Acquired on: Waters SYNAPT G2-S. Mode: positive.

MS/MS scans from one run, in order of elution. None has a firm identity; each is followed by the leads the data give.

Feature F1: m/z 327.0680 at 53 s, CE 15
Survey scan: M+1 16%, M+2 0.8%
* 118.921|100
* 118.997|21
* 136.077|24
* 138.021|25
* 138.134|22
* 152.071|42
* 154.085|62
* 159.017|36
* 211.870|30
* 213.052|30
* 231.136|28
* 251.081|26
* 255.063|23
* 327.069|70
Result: Fragments with one fitting formula: 136.077 C8H10NO+.

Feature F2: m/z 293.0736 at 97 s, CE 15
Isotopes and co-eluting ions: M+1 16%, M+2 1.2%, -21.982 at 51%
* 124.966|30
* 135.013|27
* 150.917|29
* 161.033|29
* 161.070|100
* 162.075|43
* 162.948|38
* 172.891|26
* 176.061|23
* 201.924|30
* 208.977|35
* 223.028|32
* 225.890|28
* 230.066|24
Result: Mass differences fit C5H8O4 to 161.033.

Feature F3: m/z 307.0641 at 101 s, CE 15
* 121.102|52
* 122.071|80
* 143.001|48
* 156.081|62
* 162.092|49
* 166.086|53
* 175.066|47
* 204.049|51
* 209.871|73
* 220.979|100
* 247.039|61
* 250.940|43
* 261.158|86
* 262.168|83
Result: Fragments with one fitting formula: 121.102 C9H13+. The spectrum may be mixed.

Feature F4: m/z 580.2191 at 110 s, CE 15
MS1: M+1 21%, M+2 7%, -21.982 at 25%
* 171.030|31 <C7H7O5+>
* 213.126|64
* 214.131|33
* 250.120|30
* 251.058|29
* 258.069|31
* 284.034|31
* 303.096|100
* 330.004|29
* 333.112|52
* 334.109|30 <C11H21NNaO9+>
* 367.084|29 <C11H20NaO12+>
* 407.230|31 <C19H35O9+>
* 486.238|37
Result: Ion formula probably C22H39NNaO15+. This scan alone may not settle the call.
Chance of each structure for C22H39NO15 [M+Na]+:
0.11 COCC1OC(OC2C(NC(C)=O)C(O)OC(CO)C2OC2OC(C)C(O)C(O)C2O)C(O)C(O)C1OC
0.10 CCOC1OC(CO)C(OC2OC(C)C(O)C(O)C2O)C(OC2OC(CO)C(O)C(O)C2O)C1NC(C)=O
0.03 CCOC1OC(CO)C(OC2OC(CO)C(O)C(O)C2O)C(OC2OC(C)C(O)C(O)C2O)C1NC(C)=O
0.76 none of these

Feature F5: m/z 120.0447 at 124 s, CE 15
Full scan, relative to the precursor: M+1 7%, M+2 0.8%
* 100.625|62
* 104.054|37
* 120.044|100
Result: Ion formula probably C7H6NO+. Possibly formed in the source.

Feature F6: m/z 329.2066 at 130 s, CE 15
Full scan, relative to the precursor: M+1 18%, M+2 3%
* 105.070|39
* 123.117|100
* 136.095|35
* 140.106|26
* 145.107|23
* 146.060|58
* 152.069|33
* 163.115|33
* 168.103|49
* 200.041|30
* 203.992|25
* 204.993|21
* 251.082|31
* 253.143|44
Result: Ion formula probably C16H29N2O5+. This scan alone may not settle the call.

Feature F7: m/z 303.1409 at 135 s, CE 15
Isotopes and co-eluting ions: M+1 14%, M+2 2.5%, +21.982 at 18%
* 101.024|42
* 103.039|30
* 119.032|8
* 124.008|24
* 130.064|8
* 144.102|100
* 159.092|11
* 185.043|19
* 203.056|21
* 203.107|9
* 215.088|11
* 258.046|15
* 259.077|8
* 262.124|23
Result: Fragments with one fitting formula: 103.039 C4H7O3+, 101.024 C4H5O3+.

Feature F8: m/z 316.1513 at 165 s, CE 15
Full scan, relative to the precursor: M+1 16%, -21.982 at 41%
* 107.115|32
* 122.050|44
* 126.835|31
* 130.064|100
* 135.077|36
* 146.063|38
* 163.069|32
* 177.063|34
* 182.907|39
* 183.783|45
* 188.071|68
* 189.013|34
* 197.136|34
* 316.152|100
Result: Ion formula probably C16H23NNaO4+. This ion alone may not settle the call. Some main peaks are unassigned, so the spectrum may be mixed.

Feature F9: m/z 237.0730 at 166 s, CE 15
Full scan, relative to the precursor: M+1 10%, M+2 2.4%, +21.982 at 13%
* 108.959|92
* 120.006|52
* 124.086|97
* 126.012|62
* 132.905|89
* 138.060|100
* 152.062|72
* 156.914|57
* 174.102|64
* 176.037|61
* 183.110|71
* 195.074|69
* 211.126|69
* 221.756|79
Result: Not annotated.

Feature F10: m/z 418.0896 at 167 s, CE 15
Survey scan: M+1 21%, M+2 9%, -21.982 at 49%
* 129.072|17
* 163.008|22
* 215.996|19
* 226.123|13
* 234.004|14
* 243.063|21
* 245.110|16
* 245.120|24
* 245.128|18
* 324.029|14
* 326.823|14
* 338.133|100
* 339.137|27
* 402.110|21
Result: Mass differences fit SO3 to 338.133.

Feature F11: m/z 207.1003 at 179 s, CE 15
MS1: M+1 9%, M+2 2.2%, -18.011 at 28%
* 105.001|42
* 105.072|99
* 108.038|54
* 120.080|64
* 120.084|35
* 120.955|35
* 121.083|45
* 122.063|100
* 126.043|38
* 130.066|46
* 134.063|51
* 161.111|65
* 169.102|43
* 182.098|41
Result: Fragments with one fitting formula: 130.066 C9H8N+.

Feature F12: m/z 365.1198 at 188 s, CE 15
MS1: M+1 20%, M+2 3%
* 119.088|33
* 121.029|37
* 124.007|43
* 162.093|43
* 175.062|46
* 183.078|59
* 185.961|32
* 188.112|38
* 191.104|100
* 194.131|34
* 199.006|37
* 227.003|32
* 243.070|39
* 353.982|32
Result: Not annotated.

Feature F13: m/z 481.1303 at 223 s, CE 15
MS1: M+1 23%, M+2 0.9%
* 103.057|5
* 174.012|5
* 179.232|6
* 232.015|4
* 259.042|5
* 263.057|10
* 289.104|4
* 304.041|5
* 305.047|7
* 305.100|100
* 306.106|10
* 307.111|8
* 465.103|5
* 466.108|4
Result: Mass differences fit C6H8O6 to 305.100. Ranked ion formulas (unconfirmed): C17H25N2O14+, score 0.19.

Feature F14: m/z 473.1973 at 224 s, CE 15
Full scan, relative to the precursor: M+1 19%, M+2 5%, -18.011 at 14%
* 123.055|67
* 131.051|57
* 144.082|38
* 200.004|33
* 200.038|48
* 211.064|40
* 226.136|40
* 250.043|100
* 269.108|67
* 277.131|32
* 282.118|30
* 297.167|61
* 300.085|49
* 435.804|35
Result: Mass differences fit C6H8O6 to 297.167.

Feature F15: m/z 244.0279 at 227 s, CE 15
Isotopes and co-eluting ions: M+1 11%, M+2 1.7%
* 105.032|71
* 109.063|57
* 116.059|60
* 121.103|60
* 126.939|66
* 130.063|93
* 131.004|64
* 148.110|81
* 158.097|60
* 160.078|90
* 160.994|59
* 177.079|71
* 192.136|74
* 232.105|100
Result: No confident match or formula.

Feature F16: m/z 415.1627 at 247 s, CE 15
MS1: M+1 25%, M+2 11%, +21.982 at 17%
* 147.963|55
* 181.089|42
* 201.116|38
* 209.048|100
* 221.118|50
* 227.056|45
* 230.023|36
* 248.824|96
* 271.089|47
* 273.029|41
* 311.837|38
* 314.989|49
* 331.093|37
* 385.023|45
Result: Not annotated.

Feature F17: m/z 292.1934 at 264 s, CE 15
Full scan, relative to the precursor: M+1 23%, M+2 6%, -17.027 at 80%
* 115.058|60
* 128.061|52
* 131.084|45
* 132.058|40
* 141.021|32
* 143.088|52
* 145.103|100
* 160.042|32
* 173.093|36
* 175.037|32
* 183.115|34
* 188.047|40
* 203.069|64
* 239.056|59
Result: No confident match or formula.

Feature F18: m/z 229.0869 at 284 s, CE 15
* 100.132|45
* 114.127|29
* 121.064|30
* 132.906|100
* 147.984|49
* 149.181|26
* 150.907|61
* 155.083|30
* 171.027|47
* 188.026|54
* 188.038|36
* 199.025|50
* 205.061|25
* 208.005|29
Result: No confident match or formula. The spectrum may be mixed.

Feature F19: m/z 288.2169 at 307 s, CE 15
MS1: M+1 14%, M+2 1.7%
* 100.124|9
* 127.110|8
* 144.103|19 <C7H14NO2+>
* 179.155|5
* 185.845|6
* 191.006|7
* 211.902|7
* 222.997|6
* 229.143|60 <C12H21O4+ (C3H9N lost)>
* 230.149|7
* 234.829|5
* 236.932|10
* 247.167|12
* 288.219|100 <C15H30NO4+ precursor>
Result: Ion formula probably C15H30NO4+.

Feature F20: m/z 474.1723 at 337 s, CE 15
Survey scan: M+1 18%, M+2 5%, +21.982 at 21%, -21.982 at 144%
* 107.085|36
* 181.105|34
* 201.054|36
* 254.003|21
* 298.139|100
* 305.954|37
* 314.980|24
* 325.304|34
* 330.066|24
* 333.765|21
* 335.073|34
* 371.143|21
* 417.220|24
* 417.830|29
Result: Ion formula probably C22H29NNaO9+. This ion alone may not settle the call.

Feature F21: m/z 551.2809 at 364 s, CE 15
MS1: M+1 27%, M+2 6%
* 120.080|2
* 131.086|3
* 242.075|3
* 344.164|3
* 356.158|2
* 374.269|2
* 375.207|2
* 375.249|100 <C21H36NaO4+>
* 376.255|32
* 377.229|3
* 417.252|4
* 490.871|3
* 525.357|2
* 551.281|22 <C27H44NaO10+ precursor>
Result: Ion formula probably C27H44NaO10+.

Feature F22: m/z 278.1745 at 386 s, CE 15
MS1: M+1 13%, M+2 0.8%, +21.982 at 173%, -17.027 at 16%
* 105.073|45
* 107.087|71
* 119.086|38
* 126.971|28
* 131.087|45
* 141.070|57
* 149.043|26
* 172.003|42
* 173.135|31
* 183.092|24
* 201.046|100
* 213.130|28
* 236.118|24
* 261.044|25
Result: Ion formula probably C16H24NO3+. Some main peaks are unassigned, so the spectrum may be mixed.

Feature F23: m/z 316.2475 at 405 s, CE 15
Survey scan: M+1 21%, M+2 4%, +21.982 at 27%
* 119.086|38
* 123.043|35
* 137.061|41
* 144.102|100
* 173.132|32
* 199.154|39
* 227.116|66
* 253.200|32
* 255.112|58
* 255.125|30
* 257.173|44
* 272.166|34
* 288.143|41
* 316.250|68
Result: Mass differences fit C3H9N to 257.173.

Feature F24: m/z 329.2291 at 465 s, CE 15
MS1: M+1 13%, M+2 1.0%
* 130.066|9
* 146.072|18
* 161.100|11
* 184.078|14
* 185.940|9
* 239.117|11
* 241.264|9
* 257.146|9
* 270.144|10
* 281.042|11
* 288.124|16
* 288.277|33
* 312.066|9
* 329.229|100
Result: Not annotated.

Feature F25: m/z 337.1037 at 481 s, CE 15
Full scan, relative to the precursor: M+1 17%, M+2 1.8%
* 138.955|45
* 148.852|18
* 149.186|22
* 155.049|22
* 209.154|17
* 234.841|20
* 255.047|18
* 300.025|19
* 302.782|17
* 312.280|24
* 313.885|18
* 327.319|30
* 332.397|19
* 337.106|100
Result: No annotation.

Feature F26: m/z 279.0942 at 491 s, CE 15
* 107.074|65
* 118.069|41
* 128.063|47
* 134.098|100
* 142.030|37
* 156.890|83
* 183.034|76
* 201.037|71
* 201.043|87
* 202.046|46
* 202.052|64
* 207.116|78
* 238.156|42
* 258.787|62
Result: The ion is C18H16OP+. This scan alone may not settle the call. Some main peaks are unassigned, so the spectrum may be mixed. The spectrum may be mixed.

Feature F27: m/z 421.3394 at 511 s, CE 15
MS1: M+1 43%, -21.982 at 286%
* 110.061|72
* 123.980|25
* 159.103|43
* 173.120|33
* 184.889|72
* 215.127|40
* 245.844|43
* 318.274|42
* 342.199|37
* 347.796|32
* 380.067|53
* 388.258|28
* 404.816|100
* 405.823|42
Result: The ion is C23H46N2NaO3+. This ion alone may not settle the call. Some main peaks are unassigned, so the spectrum may be mixed.

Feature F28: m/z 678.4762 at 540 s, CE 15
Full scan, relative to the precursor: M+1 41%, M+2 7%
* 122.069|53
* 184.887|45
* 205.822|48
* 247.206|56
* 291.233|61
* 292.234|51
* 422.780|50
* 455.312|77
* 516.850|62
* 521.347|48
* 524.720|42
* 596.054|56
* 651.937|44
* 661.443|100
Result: The ion is C35H68NO11+. This scan alone may not settle the call. Some main peaks are unassigned, so the spectrum may be mixed.

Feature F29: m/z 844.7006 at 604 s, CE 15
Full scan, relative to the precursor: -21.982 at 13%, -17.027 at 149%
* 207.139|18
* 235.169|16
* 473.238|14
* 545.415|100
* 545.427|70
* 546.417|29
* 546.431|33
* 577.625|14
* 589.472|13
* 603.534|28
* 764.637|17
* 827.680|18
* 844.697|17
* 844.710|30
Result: Mass differences fit NH3 to 827.680.
